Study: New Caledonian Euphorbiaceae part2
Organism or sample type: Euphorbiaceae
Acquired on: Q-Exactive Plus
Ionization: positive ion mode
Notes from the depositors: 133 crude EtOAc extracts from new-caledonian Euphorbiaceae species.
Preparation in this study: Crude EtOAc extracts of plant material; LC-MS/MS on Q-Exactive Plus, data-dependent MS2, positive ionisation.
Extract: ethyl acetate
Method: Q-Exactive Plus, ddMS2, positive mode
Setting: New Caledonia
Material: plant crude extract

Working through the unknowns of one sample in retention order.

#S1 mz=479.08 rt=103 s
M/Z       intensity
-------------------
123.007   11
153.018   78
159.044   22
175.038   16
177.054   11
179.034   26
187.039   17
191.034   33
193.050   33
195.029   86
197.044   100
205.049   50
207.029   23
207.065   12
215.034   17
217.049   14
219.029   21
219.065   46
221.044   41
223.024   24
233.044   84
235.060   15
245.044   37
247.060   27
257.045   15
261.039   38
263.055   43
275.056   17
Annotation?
Fragments with one fitting formula: 153.018 C7H5O4+.

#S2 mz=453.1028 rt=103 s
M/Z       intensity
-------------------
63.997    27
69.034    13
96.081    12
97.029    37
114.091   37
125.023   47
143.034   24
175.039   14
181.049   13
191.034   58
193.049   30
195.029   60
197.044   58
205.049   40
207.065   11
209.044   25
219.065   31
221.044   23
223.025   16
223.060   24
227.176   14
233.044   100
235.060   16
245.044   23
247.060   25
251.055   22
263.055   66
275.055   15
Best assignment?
Fragments with one fitting formula: 143.034 C6H7O4+, 125.023 C6H5O3+, 114.091 C6H12NO+, 97.029 C5H5O2+, 96.081 C6H10N+, 69.034 C4H5O+.

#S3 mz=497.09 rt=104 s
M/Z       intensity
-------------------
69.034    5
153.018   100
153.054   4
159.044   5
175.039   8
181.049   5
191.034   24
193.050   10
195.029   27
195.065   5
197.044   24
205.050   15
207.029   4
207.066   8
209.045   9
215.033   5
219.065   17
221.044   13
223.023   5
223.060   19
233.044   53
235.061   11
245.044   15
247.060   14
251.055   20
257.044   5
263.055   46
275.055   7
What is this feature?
Unknown.

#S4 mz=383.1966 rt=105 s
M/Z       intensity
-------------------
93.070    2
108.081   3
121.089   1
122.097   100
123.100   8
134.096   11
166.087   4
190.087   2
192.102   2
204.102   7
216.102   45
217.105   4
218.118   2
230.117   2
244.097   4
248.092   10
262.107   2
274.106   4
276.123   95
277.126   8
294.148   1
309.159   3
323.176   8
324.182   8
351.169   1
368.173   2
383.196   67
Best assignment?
Fragments with one fitting formula: 134.096 C9H12N+, 122.097 C8H12N+.

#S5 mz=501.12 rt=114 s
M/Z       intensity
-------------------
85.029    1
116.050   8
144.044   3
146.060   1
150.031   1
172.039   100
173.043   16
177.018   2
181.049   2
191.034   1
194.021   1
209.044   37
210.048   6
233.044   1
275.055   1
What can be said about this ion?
Fragments with one fitting formula: 116.050 C8H6N+.

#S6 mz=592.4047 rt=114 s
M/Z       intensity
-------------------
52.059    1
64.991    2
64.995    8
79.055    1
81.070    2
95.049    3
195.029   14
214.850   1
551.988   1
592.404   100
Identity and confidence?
Fragments with one fitting formula: 95.049 C6H7O+, 81.070 C6H9+, 79.055 C6H7+.

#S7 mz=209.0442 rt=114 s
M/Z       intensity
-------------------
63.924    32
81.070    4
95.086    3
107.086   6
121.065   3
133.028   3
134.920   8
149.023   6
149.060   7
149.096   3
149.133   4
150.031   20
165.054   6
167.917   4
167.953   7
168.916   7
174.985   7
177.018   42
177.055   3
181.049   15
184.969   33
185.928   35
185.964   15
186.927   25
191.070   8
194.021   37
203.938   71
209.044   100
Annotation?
Fragments with one fitting formula: 149.023 C8H5O3+.

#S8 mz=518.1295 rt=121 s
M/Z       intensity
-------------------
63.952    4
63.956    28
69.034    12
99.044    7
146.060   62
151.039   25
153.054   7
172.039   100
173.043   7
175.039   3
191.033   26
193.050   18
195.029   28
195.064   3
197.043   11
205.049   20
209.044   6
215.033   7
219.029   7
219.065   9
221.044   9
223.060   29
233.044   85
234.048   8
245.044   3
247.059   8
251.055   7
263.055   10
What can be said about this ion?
Fragments with one fitting formula: 153.054 C8H9O3+, 151.039 C8H7O3+, 146.060 C9H8NO+, 99.044 C5H7O2+.

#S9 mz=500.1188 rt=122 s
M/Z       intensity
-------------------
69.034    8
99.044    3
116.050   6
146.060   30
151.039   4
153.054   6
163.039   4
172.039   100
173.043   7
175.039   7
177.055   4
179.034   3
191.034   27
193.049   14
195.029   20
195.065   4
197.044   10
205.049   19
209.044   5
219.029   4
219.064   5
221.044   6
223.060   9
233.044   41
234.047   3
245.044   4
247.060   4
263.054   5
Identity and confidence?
Fragments with one fitting formula: 153.054 C8H9O3+, 146.060 C9H8NO+, 116.050 C8H6N+.

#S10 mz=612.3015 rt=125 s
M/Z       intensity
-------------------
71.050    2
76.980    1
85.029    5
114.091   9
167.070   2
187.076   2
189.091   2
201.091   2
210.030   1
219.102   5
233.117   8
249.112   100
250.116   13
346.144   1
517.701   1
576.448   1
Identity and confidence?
Fragments with one fitting formula: 114.091 C6H12NO+, 85.029 C4H5O2+.

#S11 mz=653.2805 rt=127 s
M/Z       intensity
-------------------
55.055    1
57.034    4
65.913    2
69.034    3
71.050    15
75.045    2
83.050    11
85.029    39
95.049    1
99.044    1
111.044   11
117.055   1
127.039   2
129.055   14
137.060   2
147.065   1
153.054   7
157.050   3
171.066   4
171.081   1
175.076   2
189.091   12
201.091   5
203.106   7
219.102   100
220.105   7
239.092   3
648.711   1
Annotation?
Fragments with one fitting formula: 153.054 C8H9O3+, 129.055 C6H9O3+, 111.044 C6H7O2+, 85.029 C4H5O2+.

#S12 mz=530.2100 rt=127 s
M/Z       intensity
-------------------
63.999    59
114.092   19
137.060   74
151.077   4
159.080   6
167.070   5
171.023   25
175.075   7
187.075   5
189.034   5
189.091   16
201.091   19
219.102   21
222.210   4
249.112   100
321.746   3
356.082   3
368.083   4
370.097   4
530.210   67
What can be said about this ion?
Fragments with one fitting formula: 137.060 C8H9O2+, 114.092 C6H12NO+.

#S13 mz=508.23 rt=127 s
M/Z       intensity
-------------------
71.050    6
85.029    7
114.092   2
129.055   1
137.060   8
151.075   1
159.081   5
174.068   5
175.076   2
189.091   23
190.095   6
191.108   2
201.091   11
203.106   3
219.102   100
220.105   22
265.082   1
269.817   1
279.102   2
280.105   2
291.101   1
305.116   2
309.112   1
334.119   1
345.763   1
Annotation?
Fragments with one fitting formula: 137.060 C8H9O2+, 85.029 C4H5O2+.

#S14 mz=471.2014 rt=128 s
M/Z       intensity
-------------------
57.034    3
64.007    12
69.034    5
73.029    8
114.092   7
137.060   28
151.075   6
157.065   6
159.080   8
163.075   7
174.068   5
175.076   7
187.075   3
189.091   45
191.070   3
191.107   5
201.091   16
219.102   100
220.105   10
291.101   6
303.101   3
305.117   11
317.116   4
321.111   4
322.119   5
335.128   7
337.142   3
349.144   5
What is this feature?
Fragments with one fitting formula: 137.060 C8H9O2+, 114.092 C6H12NO+, 73.029 C3H5O2+.

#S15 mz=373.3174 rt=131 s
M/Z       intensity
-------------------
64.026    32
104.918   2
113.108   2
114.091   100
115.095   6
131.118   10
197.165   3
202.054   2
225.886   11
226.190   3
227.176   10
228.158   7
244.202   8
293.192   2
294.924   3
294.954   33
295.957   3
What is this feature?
Fragments with one fitting formula: 131.118 C6H15N2O+, 114.091 C6H12NO+.
